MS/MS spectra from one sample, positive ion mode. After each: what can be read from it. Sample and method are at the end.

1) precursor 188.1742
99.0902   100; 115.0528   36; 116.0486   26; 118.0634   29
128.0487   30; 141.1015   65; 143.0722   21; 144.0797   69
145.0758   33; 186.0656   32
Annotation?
Low-mass fragments fit 99.0902 C5H11N2+. tR 4.8 min.

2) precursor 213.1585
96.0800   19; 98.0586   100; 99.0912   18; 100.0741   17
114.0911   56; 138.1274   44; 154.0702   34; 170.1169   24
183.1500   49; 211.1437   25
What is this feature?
Ion formula probably C11H21N2O2+. tR 4.8 min.
Assigned peaks: m/z 183.1500 C10H19N2O+ (loss of CH2O) | m/z 170.1169 C9H16NO2+ (loss of C2H5N) | m/z 138.1274 C9H16N+ (loss of C2H5NO2) | m/z 114.0911 C6H12NO+ (loss of C5H9NO) | m/z 100.0741 C5H10NO+ | m/z 99.0912 C5H11N2+ | m/z 98.0586 C5H8NO+ | m/z 96.0800 C6H10N+

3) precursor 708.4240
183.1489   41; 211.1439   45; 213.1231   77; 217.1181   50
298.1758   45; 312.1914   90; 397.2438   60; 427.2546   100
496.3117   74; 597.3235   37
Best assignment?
Likely CC(C)C(NC(=O)C(NC(=O)C1CCCN1C(=O)C(N)C(C)O)C(C)C)C(=O)NC(C(=O)N1CCCC1C(=O)N1CCCC1C(=O)O)C(C)C or a close isomer (C34H57N7O9, [M+H]+). Likely class: Polypeptides. tR 4.8 min.
Chance of each structure for C34H57N7O9 [M+H]+: CC(C)C(NC(=O)C(NC(=O)C1CCCN1C(=O)C(N)C(C)O)C(C)C)C(=O)NC(C(=O)N1CCCC1C(=O)N1CCCC1C(=O)O)C(C)C 0.71 | none of these 0.29
Assigned peaks: m/z 213.1231 C10H17N2O3+ | m/z 211.1439 C11H19N2O2+ | m/z 183.1489 C10H19N2O+

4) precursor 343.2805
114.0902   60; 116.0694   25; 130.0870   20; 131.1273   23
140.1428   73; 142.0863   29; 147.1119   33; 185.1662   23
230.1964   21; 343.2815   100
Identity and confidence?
Ion formula probably C16H35N6O2+. A better scan would help confirm this. tR 4.9 min.
Assigned peaks: m/z 343.2815 C16H35N6O2+ precursor | m/z 230.1964 C10H24N5O+ | m/z 147.1119 C6H15N2O2+ | m/z 142.0863 C7H12NO2+ | m/z 140.1428 C9H18N+ | m/z 131.1273 C5H15N4+ | m/z 130.0870 C6H12NO2+ | m/z 116.0694 C5H10NO2+ | m/z 114.0902 C6H12NO+

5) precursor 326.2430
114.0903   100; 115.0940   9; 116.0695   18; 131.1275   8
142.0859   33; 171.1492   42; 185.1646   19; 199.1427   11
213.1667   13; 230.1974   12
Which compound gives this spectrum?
Candidate ion formulas, none certain: C17H32N3O3+, score 0.18. Low-mass fragments fit 131.1275 C5H15N4+, 116.0695 C5H10NO2+. tR 4.9 min.

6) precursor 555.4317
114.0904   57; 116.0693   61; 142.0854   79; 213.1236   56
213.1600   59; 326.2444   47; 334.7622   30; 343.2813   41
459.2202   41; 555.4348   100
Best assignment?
Low-mass fragments fit 116.0693 C5H10NO2+. tR 5.0 min.

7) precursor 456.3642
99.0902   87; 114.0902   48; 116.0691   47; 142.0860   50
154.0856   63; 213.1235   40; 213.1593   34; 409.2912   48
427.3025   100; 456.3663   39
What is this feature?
Low-mass fragments fit 116.0691 C5H10NO2+, 99.0902 C5H11N2+. tR 5.0 min.

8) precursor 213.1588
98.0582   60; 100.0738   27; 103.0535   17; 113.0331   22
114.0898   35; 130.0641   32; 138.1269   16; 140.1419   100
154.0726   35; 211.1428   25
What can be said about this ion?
Ion formula probably C11H21N2O2+. tR 5.0 min.
Chance of each structure for C11H20N2O2 [M+H]+: Brivaracetam, CCCC1CC(=O)N(C(CC)C(N)=O)C1 0.24 | none of these 0.76
Assigned peaks: m/z 140.1419 C9H18N+ (loss of C2H3NO2) | m/z 138.1269 C9H16N+ (loss of C2H5NO2) | m/z 114.0898 C6H12NO+ (loss of C5H9NO) | m/z 113.0331 C4H5N2O2+ | m/z 103.0535 C8H7+ | m/z 100.0738 C5H10NO+ | m/z 98.0582 C5H8NO+

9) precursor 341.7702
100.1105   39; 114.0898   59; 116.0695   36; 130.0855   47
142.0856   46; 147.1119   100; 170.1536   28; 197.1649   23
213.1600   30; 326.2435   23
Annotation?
Low-mass fragments fit 116.0695 C5H10NO2+, 100.1105 C6H14N+. tR 5.1 min.

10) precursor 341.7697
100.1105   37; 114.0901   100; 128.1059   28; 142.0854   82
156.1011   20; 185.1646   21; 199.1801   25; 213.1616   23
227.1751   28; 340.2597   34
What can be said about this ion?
Low-mass fragments fit 100.1105 C6H14N+. tR 5.2 min.

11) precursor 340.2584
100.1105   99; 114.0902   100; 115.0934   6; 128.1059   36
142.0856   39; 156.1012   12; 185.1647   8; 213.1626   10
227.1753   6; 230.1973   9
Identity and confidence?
Candidate ion formulas, none certain: C18H34N3O3+, score 0.16. Low-mass fragments fit 100.1105 C6H14N+. tR 5.2 min.

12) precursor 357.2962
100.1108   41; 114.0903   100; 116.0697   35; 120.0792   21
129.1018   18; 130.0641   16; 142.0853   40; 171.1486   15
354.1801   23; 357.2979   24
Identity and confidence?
Low-mass fragments fit 116.0697 C5H10NO2+, 100.1108 C6H14N+. tR 5.2 min.

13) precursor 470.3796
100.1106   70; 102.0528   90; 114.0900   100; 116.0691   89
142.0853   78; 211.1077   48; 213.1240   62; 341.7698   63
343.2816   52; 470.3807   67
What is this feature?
Low-mass fragments fit 116.0691 C5H10NO2+, 102.0528 C4H8NO2+, 100.1106 C6H14N+. tR 5.2 min.

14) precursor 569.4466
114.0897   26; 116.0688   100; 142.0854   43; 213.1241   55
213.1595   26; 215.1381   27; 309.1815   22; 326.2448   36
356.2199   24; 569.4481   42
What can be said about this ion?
Candidate ion formulas, none certain: C32H61N2O6+, score 0.12. Low-mass fragments fit 116.0688 C5H10NO2+. tR 5.2 min.

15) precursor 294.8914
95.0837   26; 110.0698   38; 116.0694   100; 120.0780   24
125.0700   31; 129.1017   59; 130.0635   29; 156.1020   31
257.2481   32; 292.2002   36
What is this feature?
No confident match or formula. tR 5.4 min.

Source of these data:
Organism: Photorhabdus or Xenorhabdus
MS platform: impact
Preparation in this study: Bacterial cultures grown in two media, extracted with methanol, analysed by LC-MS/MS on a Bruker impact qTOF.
Method: Bruker impact qTOF LC-MS/MS
Material: bacterial culture extract
Extract: methanol
Title: PhotoXeno Thai screen
